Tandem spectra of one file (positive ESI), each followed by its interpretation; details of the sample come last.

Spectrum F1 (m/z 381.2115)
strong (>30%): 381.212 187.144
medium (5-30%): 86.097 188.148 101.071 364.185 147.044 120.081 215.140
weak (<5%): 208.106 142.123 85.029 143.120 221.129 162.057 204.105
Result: Precursor loses NH3 to 364.185. Fragments with one fitting formula: 142.123 C8H16NO+, 120.081 C8H10N+, 101.071 C4H9N2O+, 86.097 C5H12N+, 85.029 C4H5O2+. Formula candidates: C18H29N4O5+ (score 0.21, explains 75%). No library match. It comes off at 2.4 min.

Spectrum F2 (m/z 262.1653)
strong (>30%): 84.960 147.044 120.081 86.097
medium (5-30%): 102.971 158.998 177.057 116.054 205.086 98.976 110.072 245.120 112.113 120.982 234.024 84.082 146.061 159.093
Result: Ion formula probably C12H24NO5+. The call may need more than this one scan. Much of the strong signal is not assigned to this ion. It comes off at 2.4 min.

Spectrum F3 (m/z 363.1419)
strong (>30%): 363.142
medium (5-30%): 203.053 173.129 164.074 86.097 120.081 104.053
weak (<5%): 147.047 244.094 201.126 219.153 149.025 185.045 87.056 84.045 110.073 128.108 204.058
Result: Fragments with one fitting formula: 120.081 C8H10N+, 87.056 C3H7N2O+, 86.097 C5H12N+, 84.045 C4H6NO+. Formula: undetermined. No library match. It comes off at 2.4 min.

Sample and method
Sample origin: Zea mays
Acquired on: Q-Exactive
Preparation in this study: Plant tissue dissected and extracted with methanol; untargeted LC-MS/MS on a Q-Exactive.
Material: corn plant tissue
Extract: methanol
Treatment: untreated control
Project: Corn-Bacillus Interaction V
